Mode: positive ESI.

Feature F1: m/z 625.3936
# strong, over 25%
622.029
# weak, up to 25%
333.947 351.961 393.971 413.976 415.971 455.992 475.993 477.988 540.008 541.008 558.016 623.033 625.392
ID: Composition C32H58NaO10+; not identified further. This ion alone may not settle the call. Some main peaks are unassigned, so the spectrum may be mixed. Retention 562 s.

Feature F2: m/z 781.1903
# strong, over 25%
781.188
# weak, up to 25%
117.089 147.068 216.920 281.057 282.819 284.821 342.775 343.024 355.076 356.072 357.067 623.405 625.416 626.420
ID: Reads as siloxane background ion. This scan alone may not settle the call. Estimated probability 0.93. Retention 585 s.

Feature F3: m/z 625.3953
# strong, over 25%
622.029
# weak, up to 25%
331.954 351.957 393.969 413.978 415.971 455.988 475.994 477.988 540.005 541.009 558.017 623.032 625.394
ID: Composition C32H58NaO10+; not identified further. This ion alone may not settle the call. Some main peaks are unassigned, so the spectrum may be mixed. Retention 596 s.

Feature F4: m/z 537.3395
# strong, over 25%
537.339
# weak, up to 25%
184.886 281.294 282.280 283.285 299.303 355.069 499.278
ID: Composition C28H50NaO8+; not identified further. This ion alone may not settle the call. Retention 593 s.

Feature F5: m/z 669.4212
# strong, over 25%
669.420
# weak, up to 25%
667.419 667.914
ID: Ion formula probably C34H62NaO11+. This ion alone may not settle the call. Retention 518 s.

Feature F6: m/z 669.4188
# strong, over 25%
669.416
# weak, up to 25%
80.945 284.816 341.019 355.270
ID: Composition C34H62NaO11+; not identified further. This ion alone may not settle the call. Retention 563 s.

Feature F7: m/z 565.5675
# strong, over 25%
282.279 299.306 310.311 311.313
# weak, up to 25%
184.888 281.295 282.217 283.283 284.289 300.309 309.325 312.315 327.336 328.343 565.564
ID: Main product ions: 327.336 C20H43N2O+, 310.311 C20H40NO+, 309.325 C20H41N2+, 299.306 C18H39N2O+, 282.279 C18H36NO+, 281.295 C18H37N2+. Likely N-[2-(hexadecanoylamino)ethyl]octadecanamide, CCCCCCCCCCCCCCCCCC(=O)NCCNC(=O)CCCCCCCCCCCCCCC or a close isomer (C36H72N2O2, [M+H]+). Class: Fatty Acyls. Estimated probability 0.73. Retention 568 s.
Chance of each structure for C36H72N2O2 [M+H]+: N-[2-(hexadecanoylamino)ethyl]octadecanamide, CCCCCCCCCCCCCCCCCC(=O)NCCNC(=O)CCCCCCCCCCCCCCC: 73%; other: 27%

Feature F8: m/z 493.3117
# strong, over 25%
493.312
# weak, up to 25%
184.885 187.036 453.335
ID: Tentatively CC(C)(C)CC(C)(C)c1ccc(OCCOCCOCCOCCOCCOCCO)cc1 (C26H46O7, [M+Na]+). Class: Benzene and substituted derivatives. This ion alone may not settle the call. Estimated probability 0.65. Retention 551 s.

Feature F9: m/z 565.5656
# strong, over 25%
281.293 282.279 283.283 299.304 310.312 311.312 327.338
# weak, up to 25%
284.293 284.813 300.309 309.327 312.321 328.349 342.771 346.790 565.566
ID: Fragment formulas: 327.338 C20H43N2O+, 310.312 C20H40NO+, 299.304 C18H39N2O+, 282.279 C18H36NO+. Likely N-[2-(hexadecanoylamino)ethyl]octadecanamide, CCCCCCCCCCCCCCCCCC(=O)NCCNC(=O)CCCCCCCCCCCCCCC or a close isomer (C36H72N2O2, [M+H]+). Class: Fatty Acyls. Estimated probability 0.73. Retention 564 s.
Chance of each structure for C36H72N2O2 [M+H]+: N-[2-(hexadecanoylamino)ethyl]octadecanamide, CCCCCCCCCCCCCCCCCC(=O)NCCNC(=O)CCCCCCCCCCCCCCC: 73%; other: 27%

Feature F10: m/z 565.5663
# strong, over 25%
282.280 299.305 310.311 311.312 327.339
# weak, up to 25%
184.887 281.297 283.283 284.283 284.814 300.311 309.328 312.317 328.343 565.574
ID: Fragment formulas: 310.311 C20H40NO+, 282.280 C18H36NO+. Likely N-[2-(hexadecanoylamino)ethyl]octadecanamide, CCCCCCCCCCCCCCCCCC(=O)NCCNC(=O)CCCCCCCCCCCCCCC or a close isomer (C36H72N2O2, [M+H]+). Class: Fatty Acyls. Estimated probability 0.73. Retention 565 s.
Chance of each structure for C36H72N2O2 [M+H]+: N-[2-(hexadecanoylamino)ethyl]octadecanamide, CCCCCCCCCCCCCCCCCC(=O)NCCNC(=O)CCCCCCCCCCCCCCC: 73%; other: 27%

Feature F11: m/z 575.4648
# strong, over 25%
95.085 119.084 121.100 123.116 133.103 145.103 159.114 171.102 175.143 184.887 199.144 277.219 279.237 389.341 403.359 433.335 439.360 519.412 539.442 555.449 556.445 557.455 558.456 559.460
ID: Losses from the precursor: H2O to 557.455, 2 H2O to 539.442. Fragment formulas: 557.455 C36H61O4+, 539.442 C36H59O3+, 389.341 C26H45O2+. Ion formula probably C36H63O5+. Retention 537 s.

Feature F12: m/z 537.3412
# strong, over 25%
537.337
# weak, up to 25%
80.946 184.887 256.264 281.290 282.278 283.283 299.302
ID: Composition C28H50NaO8+; not identified further. This ion alone may not settle the call. Retention 555 s.

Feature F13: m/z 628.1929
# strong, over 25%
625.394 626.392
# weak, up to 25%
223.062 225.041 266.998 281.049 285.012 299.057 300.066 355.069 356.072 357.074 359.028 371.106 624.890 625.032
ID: Reads as siloxane background ion. This scan alone may not settle the call. Estimated probability 0.93. Retention 530 s.

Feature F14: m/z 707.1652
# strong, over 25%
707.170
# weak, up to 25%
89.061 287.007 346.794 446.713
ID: Reads as siloxane background ion. This scan alone may not settle the call. Estimated probability 0.93. Retention 560 s.

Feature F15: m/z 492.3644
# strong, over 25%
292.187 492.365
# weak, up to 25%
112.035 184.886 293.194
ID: C27H51NNaO5+; most likely C27H51NO5 as [M+Na]+. No structure assigned. Class: Carboxylic acids and derivatives. This scan alone may not settle the call. Estimated probability 0.73. Retention 513 s.

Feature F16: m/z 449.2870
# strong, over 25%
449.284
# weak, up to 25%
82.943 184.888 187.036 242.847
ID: Composition C24H42NaO6+; not identified further. This ion alone may not settle the call. Retention 588 s.

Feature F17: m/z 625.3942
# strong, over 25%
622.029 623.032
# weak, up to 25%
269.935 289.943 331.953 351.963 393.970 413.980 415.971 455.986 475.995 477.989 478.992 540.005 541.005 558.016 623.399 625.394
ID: Composition C32H58NaO10+; not identified further. This ion alone may not settle the call. Some main peaks are unassigned, so the spectrum may be mixed. Retention 563 s.

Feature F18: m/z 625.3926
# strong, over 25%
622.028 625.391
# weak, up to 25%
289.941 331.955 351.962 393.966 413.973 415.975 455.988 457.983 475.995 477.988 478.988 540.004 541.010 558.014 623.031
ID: Composition C32H58NaO10+; not identified further. This ion alone may not settle the call. Some main peaks are unassigned, so the spectrum may be mixed. Retention 628 s.

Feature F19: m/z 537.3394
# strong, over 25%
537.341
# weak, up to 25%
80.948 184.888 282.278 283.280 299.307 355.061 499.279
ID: Composition C28H50NaO8+; not identified further. This ion alone may not settle the call. Retention 588 s.

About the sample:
Species: Homo sapiens
Mass spectrometer: maXis
Preparation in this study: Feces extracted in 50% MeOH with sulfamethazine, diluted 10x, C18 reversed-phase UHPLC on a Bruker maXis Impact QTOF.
Sample: extract: 50% methanol; material: feces; method: C18 RP-UHPLC, Bruker maXis Impact; clinical group: HIV infection with opioid and methamphetamine addiction; treatment: with buffer
Dataset: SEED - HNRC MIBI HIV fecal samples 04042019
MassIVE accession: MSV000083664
